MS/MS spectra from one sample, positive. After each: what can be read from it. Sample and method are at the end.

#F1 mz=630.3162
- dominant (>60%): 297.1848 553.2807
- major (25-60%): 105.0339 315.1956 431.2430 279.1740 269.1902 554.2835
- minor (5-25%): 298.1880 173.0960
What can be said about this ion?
Formula candidates: C30H48NO13+, score 0.10. tR 3.9 min.

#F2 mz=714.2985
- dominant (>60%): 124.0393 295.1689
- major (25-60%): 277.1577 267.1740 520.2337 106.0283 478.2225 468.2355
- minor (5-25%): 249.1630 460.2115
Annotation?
Formula candidates: C33H48NO16+, score 0.22. tR 3.9 min.

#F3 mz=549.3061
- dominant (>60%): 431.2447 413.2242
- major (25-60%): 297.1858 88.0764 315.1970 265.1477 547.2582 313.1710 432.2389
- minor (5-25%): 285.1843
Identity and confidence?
Small ions: 88.0764 C4H10NO+. tR 3.9 min.

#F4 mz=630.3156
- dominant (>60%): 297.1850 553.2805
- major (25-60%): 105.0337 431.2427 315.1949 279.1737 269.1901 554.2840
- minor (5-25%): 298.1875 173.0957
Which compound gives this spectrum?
Formula candidates: C30H48NO13+, score 0.11. tR 3.9 min.

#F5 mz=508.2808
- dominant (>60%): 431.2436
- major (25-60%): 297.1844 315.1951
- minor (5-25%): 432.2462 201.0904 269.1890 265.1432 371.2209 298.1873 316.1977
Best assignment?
Formula candidates: C27H43NO6P+, score 0.09. tR 3.9 min.

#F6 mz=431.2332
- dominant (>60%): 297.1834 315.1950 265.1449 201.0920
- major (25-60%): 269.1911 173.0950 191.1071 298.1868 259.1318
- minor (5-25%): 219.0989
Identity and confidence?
No annotation. tR 3.9 min.

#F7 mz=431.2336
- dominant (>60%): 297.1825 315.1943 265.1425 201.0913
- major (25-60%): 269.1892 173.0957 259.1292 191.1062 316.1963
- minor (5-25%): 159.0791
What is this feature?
Formula candidates: C25H36O4P+, score 0.76. Top candidate: [M+H]+ of C25H35O4P. If C25H36O4P+: fragments: 173.0957 C12H13O+, 159.0791 C11H11O+. tR 4.0 min.

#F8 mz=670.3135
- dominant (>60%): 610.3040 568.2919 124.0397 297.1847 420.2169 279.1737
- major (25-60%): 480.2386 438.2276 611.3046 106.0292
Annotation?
Tentative composition C36H48NO11+. This scan alone may not settle the call. tR 4.0 min.
Peaks: 106.0292 C6H4NO+ | 124.0397 C6H6NO2+ | 279.1737 C20H23O+ | 297.1847 C20H25O2+ | 420.2169 C26H30NO4+ | 568.2919 C32H42NO8+ | 610.3040 C34H44NO9+
Possible structures for C36H47NO11 [M+H]+ (probability): C=C1CC(OC(C)=O)C(OC(=O)c2cccnc2)C(C)(C)C=CC(C)C(=O)C2(OC(C)=O)CC(C)C(OC(=O)C(C)C)C2C1OC(C)=O, p=0.19 | Esulatin M, (rel)-, C=C1C(OC(=O)C(C)C)CC(OC(=O)c2cccnc2)C(C)(C)C=CC(C)C(=O)C2(OC(C)=O)CC(C)C(OC(C)=O)C2C1OC(C)=O, p=0.07 | none of these, p=0.74

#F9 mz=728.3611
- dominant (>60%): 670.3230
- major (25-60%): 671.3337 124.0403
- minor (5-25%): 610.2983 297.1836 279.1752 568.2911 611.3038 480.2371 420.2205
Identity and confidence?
Formula candidates: C39H54NO12+, score 0.11; C46H50NO7+, score 0.09. tR 4.0 min.

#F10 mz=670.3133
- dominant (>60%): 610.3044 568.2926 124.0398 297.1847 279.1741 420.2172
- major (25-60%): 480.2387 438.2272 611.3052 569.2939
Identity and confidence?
Likely formula C36H47NO11 ([M+H]+, ion C36H48NO11+). This scan alone may not settle the call. tR 4.0 min.
Peaks: 124.0398 C6H6NO2+ | 279.1741 C20H23O+ | 297.1847 C20H25O2+ | 438.2272 C26H32NO5+ | 568.2926 C32H42NO8+ | 610.3044 C34H44NO9+
Possible structures for C36H47NO11 [M+H]+ (probability): C=C1CC(OC(C)=O)C(OC(=O)c2cccnc2)C(C)(C)C=CC(C)C(=O)C2(OC(C)=O)CC(C)C(OC(=O)C(C)C)C2C1OC(C)=O, p=0.19 | Esulatin M, (rel)-, C=C1C(OC(=O)C(C)C)CC(OC(=O)c2cccnc2)C(C)(C)C=CC(C)C(=O)C2(OC(C)=O)CC(C)C(OC(C)=O)C2C1OC(C)=O, p=0.07 | none of these, p=0.74

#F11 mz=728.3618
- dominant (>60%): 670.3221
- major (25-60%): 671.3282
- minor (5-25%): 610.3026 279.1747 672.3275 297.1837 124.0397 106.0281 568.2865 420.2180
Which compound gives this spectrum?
Formula candidates: C46H50NO7+, score 0.09. tR 4.0 min.

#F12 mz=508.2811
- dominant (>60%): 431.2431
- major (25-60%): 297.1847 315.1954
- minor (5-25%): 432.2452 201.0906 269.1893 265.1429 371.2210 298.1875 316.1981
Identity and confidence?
Formula candidates: C27H43NO6P+, score 0.12. tR 4.0 min.

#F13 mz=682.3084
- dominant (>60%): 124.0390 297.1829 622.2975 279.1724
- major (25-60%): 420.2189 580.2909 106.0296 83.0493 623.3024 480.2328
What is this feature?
Formula candidates: C33H48NO14+, score 0.17. tR 4.1 min.

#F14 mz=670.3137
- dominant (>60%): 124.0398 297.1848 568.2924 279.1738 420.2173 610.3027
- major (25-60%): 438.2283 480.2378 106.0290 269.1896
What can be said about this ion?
[M+H]+ of C36H47NO11; a weak lead is C=C1CC(OC(C)=O)C(OC(=O)c2cccnc2)C(C)(C)C=CC(C)C(=O)C2(OC(C)=O)CC(C)C(OC(=O)C(C)C)C2C1OC(C)=O or something close to it. tR 4.1 min.
Peaks: 106.0290 C6H4NO+ | 124.0398 C6H6NO2+ | 269.1896 C19H25O+ | 279.1738 C20H23O+ | 297.1848 C20H25O2+ | 568.2924 C32H42NO8+ | 610.3027 C34H44NO9+
Possible structures for C36H47NO11 [M+H]+ (probability): C=C1CC(OC(C)=O)C(OC(=O)c2cccnc2)C(C)(C)C=CC(C)C(=O)C2(OC(C)=O)CC(C)C(OC(=O)C(C)C)C2C1OC(C)=O, p=0.24 | Esulatin M, (rel)-, C=C1C(OC(=O)C(C)C)CC(OC(=O)c2cccnc2)C(C)(C)C=CC(C)C(=O)C2(OC(C)=O)CC(C)C(OC(C)=O)C2C1OC(C)=O, p=0.09 | none of these, p=0.67

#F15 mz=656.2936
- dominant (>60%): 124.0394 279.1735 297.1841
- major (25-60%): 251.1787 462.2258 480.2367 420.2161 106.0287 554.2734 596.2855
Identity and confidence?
Formula candidates: C31H46NO14+, score 0.15. tR 4.1 min.

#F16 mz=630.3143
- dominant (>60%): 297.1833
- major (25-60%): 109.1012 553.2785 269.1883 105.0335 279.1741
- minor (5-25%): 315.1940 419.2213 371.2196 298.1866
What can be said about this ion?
Formula candidates: C30H48NO13+, score 0.16. tR 4.2 min.

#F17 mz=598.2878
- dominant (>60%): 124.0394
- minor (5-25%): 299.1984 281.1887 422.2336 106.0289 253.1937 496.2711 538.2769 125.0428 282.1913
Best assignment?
Formula candidates: C29H44NO12+, score 0.19. tR 4.2 min.

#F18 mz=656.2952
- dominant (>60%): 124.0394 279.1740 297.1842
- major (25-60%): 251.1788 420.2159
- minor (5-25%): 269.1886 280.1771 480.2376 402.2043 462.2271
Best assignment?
Formula candidates: C31H46NO14+, score 0.09. tR 4.2 min.

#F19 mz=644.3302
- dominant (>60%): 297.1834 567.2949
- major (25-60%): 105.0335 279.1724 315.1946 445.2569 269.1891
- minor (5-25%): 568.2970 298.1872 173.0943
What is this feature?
Formula candidates: C31H50NO13+, score 0.18. tR 4.2 min.

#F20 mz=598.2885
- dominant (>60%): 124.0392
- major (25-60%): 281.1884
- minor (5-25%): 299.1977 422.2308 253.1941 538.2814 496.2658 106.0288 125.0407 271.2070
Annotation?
Formula candidates: C26H48NO12S+, score 0.22; C29H44NO12+, score 0.15. tR 4.2 min.

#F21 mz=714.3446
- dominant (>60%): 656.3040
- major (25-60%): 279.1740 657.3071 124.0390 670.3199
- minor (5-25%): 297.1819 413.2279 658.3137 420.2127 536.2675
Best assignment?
No annotation. tR 4.2 min.

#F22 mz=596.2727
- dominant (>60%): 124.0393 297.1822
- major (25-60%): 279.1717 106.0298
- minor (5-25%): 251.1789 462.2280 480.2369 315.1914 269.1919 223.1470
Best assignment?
Formula candidates: C29H42NO12+, score 0.29. tR 4.3 min.

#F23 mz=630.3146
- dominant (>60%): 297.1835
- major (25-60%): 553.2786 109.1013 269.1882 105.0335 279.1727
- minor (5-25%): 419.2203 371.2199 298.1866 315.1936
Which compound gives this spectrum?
Formula candidates: C30H48NO13+, score 0.13. tR 4.4 min.

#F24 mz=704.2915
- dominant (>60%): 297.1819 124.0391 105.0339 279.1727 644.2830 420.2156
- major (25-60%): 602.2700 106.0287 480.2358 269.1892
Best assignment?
Formula candidates: C35H46NO14+, score 0.12. tR 4.4 min.

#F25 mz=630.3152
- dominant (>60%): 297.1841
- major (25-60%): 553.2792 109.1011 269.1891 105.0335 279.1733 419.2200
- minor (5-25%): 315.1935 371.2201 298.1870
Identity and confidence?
Formula candidates: C30H48NO13+, score 0.11. tR 4.4 min.

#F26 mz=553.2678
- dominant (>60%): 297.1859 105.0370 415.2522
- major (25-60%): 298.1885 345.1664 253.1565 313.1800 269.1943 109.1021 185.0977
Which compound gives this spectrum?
Small ions: 109.1021 C8H13+. tR 4.5 min.

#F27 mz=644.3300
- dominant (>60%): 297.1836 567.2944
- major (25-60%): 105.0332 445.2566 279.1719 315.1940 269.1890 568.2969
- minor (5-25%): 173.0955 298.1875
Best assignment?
Formula candidates: C31H50NO13+, score 0.19. tR 4.5 min.

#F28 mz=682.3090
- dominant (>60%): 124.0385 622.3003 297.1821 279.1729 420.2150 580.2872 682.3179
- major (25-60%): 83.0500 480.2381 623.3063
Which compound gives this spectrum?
Formula candidates: C33H48NO14+, score 0.12. tR 4.5 min.

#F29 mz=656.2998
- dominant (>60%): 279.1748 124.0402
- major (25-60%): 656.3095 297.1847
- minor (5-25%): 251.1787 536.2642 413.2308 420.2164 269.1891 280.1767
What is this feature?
Likely formula C35H45NO11 ([M+H]+, ion C35H46NO11+). tR 4.5 min.
Peaks: 124.0402 C6H6NO2+ | 251.1787 C19H23+ | 269.1891 C19H25O+ | 279.1748 C20H23O+ | 297.1847 C20H25O2+ | 413.2308 C25H33O5+ | 420.2164 C26H30NO4+ | 536.2642 C31H38NO7+ | 656.3095 C35H46NO11+ precursor

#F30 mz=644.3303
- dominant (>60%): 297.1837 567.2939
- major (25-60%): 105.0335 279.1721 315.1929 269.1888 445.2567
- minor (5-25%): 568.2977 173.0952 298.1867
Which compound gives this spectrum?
Formula candidates: C31H50NO13+, score 0.19. tR 4.5 min.

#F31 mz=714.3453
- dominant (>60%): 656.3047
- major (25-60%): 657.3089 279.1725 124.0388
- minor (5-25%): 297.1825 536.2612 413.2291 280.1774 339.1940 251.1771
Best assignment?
Formula candidates: C38H52NO12+, score 0.09; C45H48NO7+, score 0.08. tR 4.5 min.

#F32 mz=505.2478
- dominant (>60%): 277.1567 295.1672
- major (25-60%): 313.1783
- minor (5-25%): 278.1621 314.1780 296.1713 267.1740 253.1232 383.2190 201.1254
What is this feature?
Formula candidates: C24H43O7P2+, score 0.21. tR 4.5 min.

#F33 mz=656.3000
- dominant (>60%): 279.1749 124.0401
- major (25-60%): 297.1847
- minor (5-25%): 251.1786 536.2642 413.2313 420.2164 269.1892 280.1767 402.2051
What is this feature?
Likely formula C35H45NO11 ([M+H]+, ion C35H46NO11+). tR 4.5 min.
Peaks: 124.0401 C6H6NO2+ | 251.1786 C19H23+ | 269.1892 C19H25O+ | 279.1749 C20H23O+ | 297.1847 C20H25O2+ | 402.2051 C26H28NO3+ | 413.2313 C25H33O5+ | 420.2164 C26H30NO4+ | 536.2642 C31H38NO7+

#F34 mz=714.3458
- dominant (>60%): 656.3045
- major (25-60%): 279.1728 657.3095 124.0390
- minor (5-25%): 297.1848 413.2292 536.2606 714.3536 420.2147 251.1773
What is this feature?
Formula candidates: C38H52NO12+, score 0.12. tR 4.5 min.

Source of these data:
Source given for the study: eudicotyledons
MS platform: Maxis II q-TOF
Preparation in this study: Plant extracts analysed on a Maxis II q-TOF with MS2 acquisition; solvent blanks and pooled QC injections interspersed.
Sample: material: stem
Dataset: Various plant parts
